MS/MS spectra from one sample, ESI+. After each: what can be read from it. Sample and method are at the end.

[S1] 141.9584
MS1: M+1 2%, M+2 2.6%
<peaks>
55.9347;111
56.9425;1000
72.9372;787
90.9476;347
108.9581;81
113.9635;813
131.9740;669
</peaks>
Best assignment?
Reads as inorganic or metal-containing ion. Eluted at 4.9 min. Collision energy 40.

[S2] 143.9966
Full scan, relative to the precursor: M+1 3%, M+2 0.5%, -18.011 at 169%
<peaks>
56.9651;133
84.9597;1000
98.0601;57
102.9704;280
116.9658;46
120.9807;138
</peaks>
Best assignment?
Probably not a sample metabolite as such: calcium adduct ion, CaC4H5N2Na+. Eluted at 4.9 min. Collision energy 40.

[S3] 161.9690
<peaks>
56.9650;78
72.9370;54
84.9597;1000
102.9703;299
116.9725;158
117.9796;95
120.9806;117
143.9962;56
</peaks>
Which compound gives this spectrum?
Reads as inorganic or metal-containing ion. The spectrum may be mixed. Eluted at 4.9 min. Collision energy 40.

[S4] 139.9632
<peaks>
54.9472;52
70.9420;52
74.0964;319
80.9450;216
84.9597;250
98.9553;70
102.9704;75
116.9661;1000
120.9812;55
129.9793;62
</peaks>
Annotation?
Reads as inorganic or metal-containing ion. The spectrum may be mixed. Eluted at 4.9 min. Collision energy 40.

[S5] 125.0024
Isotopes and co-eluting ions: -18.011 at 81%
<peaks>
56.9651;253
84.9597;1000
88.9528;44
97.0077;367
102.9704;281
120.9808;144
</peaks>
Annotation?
Reads as inorganic or metal-containing ion. Eluted at 4.9 min. Collision energy 40.

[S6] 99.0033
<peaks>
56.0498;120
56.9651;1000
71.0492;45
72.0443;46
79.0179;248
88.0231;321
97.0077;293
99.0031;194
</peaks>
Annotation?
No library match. No confident formula. The spectrum may be mixed. Eluted at 5.0 min. Collision energy 40.

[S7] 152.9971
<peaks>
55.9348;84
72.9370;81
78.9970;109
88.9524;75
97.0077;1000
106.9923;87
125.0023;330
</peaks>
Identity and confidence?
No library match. No confident formula. Mass differences fit CO to 125.0023. The spectrum may be mixed. Eluted at 5.0 min. Collision energy 40.

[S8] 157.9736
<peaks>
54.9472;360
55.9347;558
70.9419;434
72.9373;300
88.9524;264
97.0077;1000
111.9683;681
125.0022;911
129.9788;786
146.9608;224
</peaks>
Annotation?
Reads as inorganic or metal-containing ion. The spectrum may be mixed. Eluted at 5.0 min. Collision energy 40.

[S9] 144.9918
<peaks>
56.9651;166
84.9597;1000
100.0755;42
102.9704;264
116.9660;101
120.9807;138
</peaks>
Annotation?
Reads as inorganic or metal-containing ion. The spectrum may be mixed. Eluted at 5.0 min. Collision energy 40.

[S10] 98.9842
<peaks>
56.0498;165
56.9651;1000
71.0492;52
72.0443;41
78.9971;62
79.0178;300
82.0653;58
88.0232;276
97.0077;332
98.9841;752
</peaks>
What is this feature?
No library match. No confident formula. The spectrum may be mixed. Eluted at 5.0 min. Collision energy 40.

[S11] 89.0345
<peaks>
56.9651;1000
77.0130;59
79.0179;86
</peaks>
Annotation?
Ion formula probably C2H5N2O2+. Some main peaks are unassigned, so the spectrum may be mixed. The spectrum may be mixed. Eluted at 5.0 min. Collision energy 40.

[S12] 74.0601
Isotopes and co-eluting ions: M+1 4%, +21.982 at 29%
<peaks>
55.0546;43
56.0499;240 C3H6N+ loss of H2O
56.9652;270
57.0338;257 C3H5O+ loss of NH3
58.0290;41 C2H4NO+ loss of CH4
61.4236;25
62.3737;26
74.0600;1000 precursor
</peaks>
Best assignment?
C3H8NO+; most likely C3H7NO as [M+H]+. No structure assigned. Eluted at 5.0 min. Collision energy 40.
Structure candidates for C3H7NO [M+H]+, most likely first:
- Aminoacetone, CC(=O)CN 43%
- Propanamide, CCC(N)=O 4%
- 3-Aminopropanal, NCCC=O 3%
- none of these 50%

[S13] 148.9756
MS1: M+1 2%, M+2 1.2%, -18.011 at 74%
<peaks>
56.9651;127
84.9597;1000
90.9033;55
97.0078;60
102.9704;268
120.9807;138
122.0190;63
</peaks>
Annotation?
Reads as inorganic or metal-containing ion. Eluted at 5.0 min. Collision energy 40.

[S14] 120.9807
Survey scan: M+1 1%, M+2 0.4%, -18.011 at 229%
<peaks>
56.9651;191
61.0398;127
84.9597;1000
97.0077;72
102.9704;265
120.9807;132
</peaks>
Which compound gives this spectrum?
Reads as inorganic or metal-containing ion. Eluted at 5.0 min. Collision energy 40.

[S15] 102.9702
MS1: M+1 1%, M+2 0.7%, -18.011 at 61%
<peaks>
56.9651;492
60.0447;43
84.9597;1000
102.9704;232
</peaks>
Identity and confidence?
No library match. No confident formula. Mass differences fit H2O to 84.9597, CH2O2 to 56.9651. Eluted at 5.0 min. Collision energy 40.

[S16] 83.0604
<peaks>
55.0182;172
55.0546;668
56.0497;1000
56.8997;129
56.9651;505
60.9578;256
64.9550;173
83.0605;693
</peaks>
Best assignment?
Tentatively Fomepizole, Cc1cn[nH]c1 (C4H6N2, [M+H]+). The spectrum may be mixed. Eluted at 5.0 min. Collision energy 40.

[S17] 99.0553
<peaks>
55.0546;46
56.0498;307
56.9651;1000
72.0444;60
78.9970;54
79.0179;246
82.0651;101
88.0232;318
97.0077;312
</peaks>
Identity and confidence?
Ion formula probably C4H7N2O+. This spectrum alone may not be enough to confirm it. Some main peaks are unassigned, so the spectrum may be mixed. The spectrum may be mixed. Eluted at 5.1 min. Collision energy 40.

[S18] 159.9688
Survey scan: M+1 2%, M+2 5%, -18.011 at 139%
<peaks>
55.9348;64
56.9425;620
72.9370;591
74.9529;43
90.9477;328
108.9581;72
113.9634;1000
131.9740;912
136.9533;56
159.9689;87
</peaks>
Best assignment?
Reads as inorganic or metal-containing ion. Eluted at 5.1 min. Collision energy 40.

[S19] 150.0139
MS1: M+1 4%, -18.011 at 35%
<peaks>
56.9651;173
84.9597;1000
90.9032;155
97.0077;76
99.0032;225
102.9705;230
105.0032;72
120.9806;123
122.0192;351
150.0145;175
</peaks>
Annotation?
Reads as inorganic or metal-containing ion. Eluted at 5.1 min. Collision energy 40.

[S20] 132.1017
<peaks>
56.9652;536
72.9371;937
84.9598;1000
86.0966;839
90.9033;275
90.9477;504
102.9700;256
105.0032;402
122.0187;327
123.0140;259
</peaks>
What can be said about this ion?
Ion formula probably C6H14NO2+. Some main peaks are unassigned, so the spectrum may be mixed. The spectrum may be mixed. Eluted at 5.1 min. Collision energy 40.

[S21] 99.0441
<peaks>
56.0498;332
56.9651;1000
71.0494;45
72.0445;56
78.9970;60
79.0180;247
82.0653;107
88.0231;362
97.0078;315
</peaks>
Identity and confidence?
Ion formula probably C5H7O2+. Another ion of the same compound would help confirm this. Some main peaks are unassigned, so the spectrum may be mixed. The spectrum may be mixed. Eluted at 5.1 min. Collision energy 40.

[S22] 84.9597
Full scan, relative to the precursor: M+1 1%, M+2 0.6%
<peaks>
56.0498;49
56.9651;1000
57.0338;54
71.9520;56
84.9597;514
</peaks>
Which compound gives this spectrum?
Reads as inorganic or metal-containing ion. Eluted at 5.1 min. Collision energy 40.

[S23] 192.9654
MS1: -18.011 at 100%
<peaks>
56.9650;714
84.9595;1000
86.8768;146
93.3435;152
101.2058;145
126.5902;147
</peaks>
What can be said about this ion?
Probably not a sample metabolite as such: calcium adduct ion, CaC3H5O7+. Eluted at 5.1 min. Collision energy 40.

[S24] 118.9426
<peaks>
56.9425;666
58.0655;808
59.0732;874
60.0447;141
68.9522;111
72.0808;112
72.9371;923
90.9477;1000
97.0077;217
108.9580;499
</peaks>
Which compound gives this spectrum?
Probably not a sample metabolite as such: iron adduct ion, FeCH3O3+. Eluted at 5.1 min. Collision energy 40.

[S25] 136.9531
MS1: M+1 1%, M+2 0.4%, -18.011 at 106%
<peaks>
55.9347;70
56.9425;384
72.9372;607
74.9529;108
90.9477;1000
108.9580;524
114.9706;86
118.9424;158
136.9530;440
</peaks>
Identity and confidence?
Reads as inorganic or metal-containing ion. Eluted at 5.1 min. Collision energy 40.

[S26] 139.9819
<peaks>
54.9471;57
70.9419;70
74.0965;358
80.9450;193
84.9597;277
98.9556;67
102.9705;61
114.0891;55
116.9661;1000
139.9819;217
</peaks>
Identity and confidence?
Reads as inorganic or metal-containing ion. The spectrum may be mixed. Eluted at 5.1 min. Collision energy 40.

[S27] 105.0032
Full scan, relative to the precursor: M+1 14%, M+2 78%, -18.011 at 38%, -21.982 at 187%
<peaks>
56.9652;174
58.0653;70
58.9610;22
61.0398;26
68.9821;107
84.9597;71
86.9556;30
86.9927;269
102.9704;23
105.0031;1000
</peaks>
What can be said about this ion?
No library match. No confident formula. Mass differences fit H2O to 86.9927, 2 H2O to 68.9821. Eluted at 5.1 min. Collision energy 40.

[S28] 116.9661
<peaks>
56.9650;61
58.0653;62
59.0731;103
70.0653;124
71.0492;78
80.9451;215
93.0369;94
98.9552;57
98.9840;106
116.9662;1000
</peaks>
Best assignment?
Reads as inorganic or metal-containing ion. This scan alone may not settle the call. Eluted at 5.1 min. Collision energy 40.

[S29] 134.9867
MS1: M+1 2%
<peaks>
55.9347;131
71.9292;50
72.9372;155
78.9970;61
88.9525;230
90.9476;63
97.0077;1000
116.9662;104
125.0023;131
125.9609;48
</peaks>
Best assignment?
Reads as inorganic or metal-containing ion. Eluted at 5.1 min. Collision energy 40.

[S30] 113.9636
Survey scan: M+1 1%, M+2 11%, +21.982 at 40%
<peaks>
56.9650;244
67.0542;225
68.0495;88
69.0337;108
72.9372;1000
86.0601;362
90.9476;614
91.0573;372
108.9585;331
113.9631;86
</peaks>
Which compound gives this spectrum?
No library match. No confident formula. Eluted at 5.1 min. Collision energy 40.

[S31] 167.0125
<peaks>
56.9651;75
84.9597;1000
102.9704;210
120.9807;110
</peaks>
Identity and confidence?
Reads as inorganic or metal-containing ion. The spectrum may be mixed. Eluted at 5.1 min. Collision energy 40.

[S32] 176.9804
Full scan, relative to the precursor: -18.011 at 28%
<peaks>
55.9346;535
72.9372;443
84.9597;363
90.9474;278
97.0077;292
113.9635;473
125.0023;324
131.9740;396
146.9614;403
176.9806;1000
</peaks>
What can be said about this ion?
Reads as inorganic or metal-containing ion. Eluted at 5.2 min. Collision energy 40.

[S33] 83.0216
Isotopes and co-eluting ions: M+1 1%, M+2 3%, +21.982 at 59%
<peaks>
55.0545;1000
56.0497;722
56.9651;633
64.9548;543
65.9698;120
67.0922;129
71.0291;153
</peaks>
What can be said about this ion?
Ion formula probably CH4N2NaO+. Some main peaks are unassigned, so the spectrum may be mixed. Eluted at 5.2 min. Collision energy 40.

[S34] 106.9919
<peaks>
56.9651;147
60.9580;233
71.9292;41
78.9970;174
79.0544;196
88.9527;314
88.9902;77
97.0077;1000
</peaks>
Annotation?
Probably not a sample metabolite as such: aluminium adduct ion, AlCH4O4+. This scan alone may not settle the call. The spectrum may be mixed. Eluted at 5.2 min. Collision energy 40.

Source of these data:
Organism: Canis lupus familiaris
Mass spectrometer: Thermo Q Exactive Orbitrap
Material: serum
Run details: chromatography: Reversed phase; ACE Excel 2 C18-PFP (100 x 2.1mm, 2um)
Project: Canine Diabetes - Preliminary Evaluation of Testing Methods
